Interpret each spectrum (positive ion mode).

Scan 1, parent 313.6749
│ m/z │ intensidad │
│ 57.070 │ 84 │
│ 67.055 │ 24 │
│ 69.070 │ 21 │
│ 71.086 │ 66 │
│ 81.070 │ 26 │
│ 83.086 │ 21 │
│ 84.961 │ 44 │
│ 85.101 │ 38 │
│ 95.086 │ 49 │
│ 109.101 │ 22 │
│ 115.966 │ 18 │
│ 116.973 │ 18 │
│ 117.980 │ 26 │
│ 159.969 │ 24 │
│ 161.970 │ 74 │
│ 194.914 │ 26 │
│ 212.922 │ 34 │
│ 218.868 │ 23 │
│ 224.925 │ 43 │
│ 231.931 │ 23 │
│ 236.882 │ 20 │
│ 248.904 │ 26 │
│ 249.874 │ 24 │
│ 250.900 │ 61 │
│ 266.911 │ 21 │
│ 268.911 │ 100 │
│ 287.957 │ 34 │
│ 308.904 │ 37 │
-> Likely inorganic or metal-containing ion. RT 468 s.

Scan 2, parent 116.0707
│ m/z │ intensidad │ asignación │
│ 56.050 │ 5 │ C3H6N+ (C2H4O2 lost) │
│ 59.037 │ 15 │  │
│ 59.061 │ 3 │  │
│ 60.045 │ 6 │ C2H6NO+ (C3H4O lost) │
│ 67.029 │ 3 │  │
│ 70.065 │ 100 │ C4H8N+ pyrrolinium (proline/pyrrolidine immonium) │
│ 71.069 │ 5 │  │
│ 72.081 │ 11 │ C4H10N+ (CO2 lost) │
│ 73.076 │ 7 │  │
│ 75.056 │ 7 │  │
│ 76.039 │ 3 │  │
│ 77.014 │ 6 │  │
│ 78.011 │ 9 │  │
│ 82.053 │ 3 │  │
│ 85.040 │ 4 │  │
│ 116.071 │ 13 │ precursor │
-> [M+H]+ of C5H9NO2, probably Proline, O=C(O)C1CCCN1. Class: Carboxylic acids and derivatives. RT 458 s.
Structure candidates for C5H9NO2 [M+H]+, most likely first: Proline, O=C(O)C1CCCN1 (0.71) | 2-(prop-1-enylamino)acetic acid, CC=CNCC(=O)O (0.05) | none of these (0.24)

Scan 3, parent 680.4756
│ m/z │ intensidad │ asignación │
│ 57.070 │ 17 │ C4H9+ (*C(C)(C)C) │
│ 184.075 │ 4 │ C5H15NO4P+ │
│ 327.077 │ 12 │ C18H16O4P+ │
│ 383.141 │ 31 │ C22H24O4P+ │
│ 384.151 │ 8 │  │
│ 439.203 │ 58 │ C26H32O4P+ │
│ 440.208 │ 20 │  │
│ 495.266 │ 100 │ C30H40O4P+ (C12H27N lost) │
│ 496.270 │ 41 │  │
│ 551.329 │ 53 │ C34H48O4P+ (C8H19N lost) │
│ 552.333 │ 22 │  │
│ 607.391 │ 59 │ C38H56O4P+ (C4H11N lost) │
│ 608.394 │ 23 │  │
│ 663.452 │ 34 │ C42H64O4P+ (NH3 lost) │
│ 664.458 │ 13 │  │
-> [M+NH4]+ of C42H63O4P, probably Tris(2,4-di-tert-butylphenyl)phosphate, CC(C)(C)c1ccc(OP(=O)(Oc2ccc(C(C)(C)C)cc2C(C)(C)C)Oc2ccc(C(C)(C)C)cc2C(C)(C)C)c(C(C)(C)C)c1. RT 462 s.
Structure candidates for C42H63O4P [M+NH4]+, most likely first: Tris(2,4-di-tert-butylphenyl)phosphate, CC(C)(C)c1ccc(OP(=O)(Oc2ccc(C(C)(C)C)cc2C(C)(C)C)Oc2ccc(C(C)(C)C)cc2C(C)(C)C)c(C(C)(C)C)c1 (0.86) | none of these (0.14)

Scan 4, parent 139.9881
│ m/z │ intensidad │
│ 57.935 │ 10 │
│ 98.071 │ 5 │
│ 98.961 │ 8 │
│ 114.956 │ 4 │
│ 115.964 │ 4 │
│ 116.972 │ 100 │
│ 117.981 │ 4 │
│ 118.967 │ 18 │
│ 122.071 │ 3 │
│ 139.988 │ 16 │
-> Likely inorganic or metal-containing ion. RT 465 s.

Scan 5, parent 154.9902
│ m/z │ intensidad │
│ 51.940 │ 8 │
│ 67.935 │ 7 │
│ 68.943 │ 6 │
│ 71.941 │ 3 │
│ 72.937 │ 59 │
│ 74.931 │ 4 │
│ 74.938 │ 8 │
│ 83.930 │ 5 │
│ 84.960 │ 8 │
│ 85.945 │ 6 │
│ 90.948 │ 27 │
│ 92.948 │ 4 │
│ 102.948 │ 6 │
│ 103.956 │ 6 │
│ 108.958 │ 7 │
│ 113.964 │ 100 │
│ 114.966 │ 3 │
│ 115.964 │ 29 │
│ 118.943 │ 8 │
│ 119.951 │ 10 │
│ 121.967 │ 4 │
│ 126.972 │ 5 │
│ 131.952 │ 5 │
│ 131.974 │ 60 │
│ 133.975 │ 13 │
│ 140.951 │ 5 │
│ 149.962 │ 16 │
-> Likely inorganic or metal-containing ion. RT 468 s.

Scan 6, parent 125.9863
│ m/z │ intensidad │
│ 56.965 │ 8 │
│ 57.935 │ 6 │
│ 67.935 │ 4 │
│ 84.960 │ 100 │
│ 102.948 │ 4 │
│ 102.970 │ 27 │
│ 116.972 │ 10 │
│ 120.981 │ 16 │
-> Likely inorganic or metal-containing ion. RT 468 s.

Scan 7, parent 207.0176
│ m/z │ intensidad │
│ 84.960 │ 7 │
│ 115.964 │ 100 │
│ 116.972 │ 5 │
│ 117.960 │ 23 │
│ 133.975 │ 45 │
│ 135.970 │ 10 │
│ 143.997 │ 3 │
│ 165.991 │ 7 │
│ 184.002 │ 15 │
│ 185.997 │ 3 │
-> Likely inorganic or metal-containing ion. RT 467 s.

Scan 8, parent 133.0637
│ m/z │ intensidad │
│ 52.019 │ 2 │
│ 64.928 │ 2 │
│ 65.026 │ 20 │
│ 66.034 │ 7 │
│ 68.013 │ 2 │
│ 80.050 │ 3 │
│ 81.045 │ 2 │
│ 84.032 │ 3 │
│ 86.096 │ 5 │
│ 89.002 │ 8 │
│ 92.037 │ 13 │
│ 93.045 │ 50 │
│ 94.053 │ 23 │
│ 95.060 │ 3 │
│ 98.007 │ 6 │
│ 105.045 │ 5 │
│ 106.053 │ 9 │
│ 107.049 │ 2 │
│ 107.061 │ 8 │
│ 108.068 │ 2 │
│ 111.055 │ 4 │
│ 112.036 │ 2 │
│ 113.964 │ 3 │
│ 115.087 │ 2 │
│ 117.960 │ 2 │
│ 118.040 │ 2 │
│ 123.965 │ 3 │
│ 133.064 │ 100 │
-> Mass differences fit HCN to 106.053. By mass alone: 105.045 C6H5N2+, 93.045 C5H5N2+, 86.096 C5H12N+, 66.034 C4H4N+. RT 459 s.

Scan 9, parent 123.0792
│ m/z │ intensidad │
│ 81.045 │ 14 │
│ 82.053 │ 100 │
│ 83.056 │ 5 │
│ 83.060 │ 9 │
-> By mass alone: 83.060 C4H7N2+, 81.045 C4H5N2+. RT 461 s.

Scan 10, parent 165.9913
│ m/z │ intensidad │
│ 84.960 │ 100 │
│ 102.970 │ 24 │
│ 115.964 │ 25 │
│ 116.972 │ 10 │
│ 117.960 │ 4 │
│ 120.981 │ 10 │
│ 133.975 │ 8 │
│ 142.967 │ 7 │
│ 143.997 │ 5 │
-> Likely inorganic or metal-containing ion. RT 467 s.

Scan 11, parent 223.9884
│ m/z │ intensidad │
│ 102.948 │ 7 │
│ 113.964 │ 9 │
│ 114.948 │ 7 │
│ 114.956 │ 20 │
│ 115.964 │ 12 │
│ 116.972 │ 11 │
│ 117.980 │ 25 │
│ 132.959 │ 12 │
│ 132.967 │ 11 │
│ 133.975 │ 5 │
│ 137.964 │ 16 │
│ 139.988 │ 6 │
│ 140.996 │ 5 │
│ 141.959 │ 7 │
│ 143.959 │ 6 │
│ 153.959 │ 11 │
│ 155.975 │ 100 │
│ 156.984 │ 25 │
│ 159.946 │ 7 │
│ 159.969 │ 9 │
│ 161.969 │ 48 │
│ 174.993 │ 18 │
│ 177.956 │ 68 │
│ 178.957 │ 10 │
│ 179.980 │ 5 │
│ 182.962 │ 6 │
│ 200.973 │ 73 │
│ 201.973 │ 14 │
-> Likely inorganic or metal-containing ion. RT 467 s.

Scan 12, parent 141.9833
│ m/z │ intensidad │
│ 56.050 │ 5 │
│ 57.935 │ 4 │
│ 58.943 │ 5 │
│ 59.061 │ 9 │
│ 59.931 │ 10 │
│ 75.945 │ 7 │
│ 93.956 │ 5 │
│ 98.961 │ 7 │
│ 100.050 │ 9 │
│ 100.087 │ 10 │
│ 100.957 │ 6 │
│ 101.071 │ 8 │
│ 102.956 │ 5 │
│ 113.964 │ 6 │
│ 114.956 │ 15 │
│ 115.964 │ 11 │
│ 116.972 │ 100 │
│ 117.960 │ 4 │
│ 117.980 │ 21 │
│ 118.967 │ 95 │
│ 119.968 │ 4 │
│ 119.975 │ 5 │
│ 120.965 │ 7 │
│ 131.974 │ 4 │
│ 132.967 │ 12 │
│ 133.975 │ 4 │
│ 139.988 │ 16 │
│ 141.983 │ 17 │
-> Likely inorganic or metal-containing ion. RT 464 s.

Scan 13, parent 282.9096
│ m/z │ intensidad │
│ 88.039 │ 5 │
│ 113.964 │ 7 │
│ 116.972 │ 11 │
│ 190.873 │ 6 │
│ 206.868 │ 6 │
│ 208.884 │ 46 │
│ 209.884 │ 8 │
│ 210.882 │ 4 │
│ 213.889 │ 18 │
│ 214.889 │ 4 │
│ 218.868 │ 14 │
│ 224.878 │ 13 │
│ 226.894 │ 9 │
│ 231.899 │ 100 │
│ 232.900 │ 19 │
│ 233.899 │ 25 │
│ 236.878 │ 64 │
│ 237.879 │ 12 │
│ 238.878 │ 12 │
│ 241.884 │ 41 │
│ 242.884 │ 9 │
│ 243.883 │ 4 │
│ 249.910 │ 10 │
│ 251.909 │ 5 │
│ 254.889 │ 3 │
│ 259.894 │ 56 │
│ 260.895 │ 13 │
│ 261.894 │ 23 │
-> Likely inorganic or metal-containing ion. RT 469 s.

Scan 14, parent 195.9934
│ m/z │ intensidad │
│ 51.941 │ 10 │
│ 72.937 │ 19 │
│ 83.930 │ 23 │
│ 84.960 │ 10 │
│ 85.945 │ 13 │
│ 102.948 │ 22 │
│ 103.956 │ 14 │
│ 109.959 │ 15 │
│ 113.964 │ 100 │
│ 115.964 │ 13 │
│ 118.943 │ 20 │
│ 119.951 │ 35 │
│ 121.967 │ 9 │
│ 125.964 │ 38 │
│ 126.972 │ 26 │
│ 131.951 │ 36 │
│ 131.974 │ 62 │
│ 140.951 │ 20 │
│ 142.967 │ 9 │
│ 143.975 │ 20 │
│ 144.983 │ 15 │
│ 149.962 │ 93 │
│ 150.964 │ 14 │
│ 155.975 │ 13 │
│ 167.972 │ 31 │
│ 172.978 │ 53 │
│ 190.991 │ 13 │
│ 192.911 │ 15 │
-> Likely inorganic or metal-containing ion. RT 469 s.

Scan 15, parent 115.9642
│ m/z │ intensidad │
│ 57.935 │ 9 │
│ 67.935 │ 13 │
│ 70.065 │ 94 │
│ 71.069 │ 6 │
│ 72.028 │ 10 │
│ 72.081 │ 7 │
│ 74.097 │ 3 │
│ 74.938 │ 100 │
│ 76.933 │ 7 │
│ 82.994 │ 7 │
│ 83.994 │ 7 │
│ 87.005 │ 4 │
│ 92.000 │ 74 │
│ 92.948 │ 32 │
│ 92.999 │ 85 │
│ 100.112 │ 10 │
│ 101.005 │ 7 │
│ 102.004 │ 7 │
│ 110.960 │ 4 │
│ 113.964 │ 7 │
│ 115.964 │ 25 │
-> Probably not a sample metabolite as such: nickel adduct ion, NiC2H4NO+. A better scan would help confirm this. RT 466 s.

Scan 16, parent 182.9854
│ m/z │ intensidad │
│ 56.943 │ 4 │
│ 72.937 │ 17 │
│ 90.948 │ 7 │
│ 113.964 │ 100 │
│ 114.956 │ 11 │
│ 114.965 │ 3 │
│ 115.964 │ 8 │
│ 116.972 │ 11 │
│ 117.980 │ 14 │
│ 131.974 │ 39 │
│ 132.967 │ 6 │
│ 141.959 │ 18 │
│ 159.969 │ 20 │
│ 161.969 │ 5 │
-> Likely inorganic or metal-containing ion. RT 470 s.

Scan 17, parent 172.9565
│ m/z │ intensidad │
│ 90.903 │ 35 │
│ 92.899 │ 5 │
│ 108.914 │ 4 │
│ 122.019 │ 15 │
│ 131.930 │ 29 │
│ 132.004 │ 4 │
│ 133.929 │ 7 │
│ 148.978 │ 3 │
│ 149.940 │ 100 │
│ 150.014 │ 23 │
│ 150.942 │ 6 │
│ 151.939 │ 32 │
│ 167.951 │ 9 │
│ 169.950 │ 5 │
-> Likely inorganic or metal-containing ion. RT 470 s.

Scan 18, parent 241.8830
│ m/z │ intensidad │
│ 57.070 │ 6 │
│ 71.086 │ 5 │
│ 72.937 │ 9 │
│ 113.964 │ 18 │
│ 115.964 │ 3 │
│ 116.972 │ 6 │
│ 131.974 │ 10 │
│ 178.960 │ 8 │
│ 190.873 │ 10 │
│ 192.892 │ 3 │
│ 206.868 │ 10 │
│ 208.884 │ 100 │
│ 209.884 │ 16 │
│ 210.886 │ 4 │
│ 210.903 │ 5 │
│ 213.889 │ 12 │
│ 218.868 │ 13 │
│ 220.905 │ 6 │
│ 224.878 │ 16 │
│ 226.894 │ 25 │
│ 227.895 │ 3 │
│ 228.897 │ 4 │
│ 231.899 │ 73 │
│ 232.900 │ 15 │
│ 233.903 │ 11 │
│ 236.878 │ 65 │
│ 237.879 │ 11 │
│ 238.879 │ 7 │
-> Likely inorganic or metal-containing ion. RT 470 s.

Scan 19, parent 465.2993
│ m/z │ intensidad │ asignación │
│ 55.055 │ 6 │ C4H7+ │
│ 57.034 │ 6 │ C3H5O+ │
│ 57.070 │ 9 │ C4H9+ │
│ 67.055 │ 8 │ C5H7+ │
│ 69.070 │ 16 │ C5H9+ │
│ 71.086 │ 4 │ C5H11+ │
│ 81.070 │ 13 │ C6H9+ │
│ 83.086 │ 16 │ C6H11+ │
│ 85.102 │ 4 │  │
│ 93.071 │ 4 │  │
│ 95.085 │ 15 │ C7H11+ │
│ 97.101 │ 13 │ C7H13+ │
│ 98.984 │ 22 │ H4O4P+ │
│ 107.086 │ 5 │ C8H11+ │
│ 109.102 │ 10 │  │
│ 111.118 │ 4 │  │
│ 121.103 │ 9 │  │
│ 127.016 │ 17 │ C2H8O4P+ │
│ 135.117 │ 8 │ C10H15+ │
│ 155.010 │ 48 │ C3H8O5P+ │
│ 183.042 │ 100 │ C5H12O5P+ │
│ 184.046 │ 6 │  │
│ 201.052 │ 7 │ C5H14O6P+ │
│ 265.256 │ 4 │  │
│ 339.251 │ 5 │ C20H35O4+ (C3H11O3P lost) │
│ 339.289 │ 81 │ C21H39O3+ (C2H7O4P lost) │
│ 340.292 │ 26 │  │
│ 341.303 │ 5 │  │
-> Tentatively CCCCCCCCC=CCCCCCCCC(=O)OCC(O)COP(=O)(O)OCC or a related isomer (C23H45O7P, [M+H]+). RT 464 s.
Structure candidates for C23H45O7P [M+H]+, most likely first: CCCCCCCCC=CCCCCCCCC(=O)OCC(O)COP(=O)(O)OCC (0.32) | CCCCCCCCC=CCCCCCCCC(=O)OCC(O)COP(=O)(OC)OC (0.10) | none of these (0.58)

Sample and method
Organism or sample type: Mus musculus
Acquired on: Q-Exactive
Preparation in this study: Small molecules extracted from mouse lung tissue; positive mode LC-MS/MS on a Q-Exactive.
Sample metadata: medium: high-fat diet; genotype: LDLR knockout; latitude and longitude as deposited: 32.84 N, 117.26 W; material: lung tissue; method: positive mode LC-MS/MS, Q-Exactive; treatment: air control; time: 6 weeks; setting: On counter
Project: Mouse Lung Tissue Extract
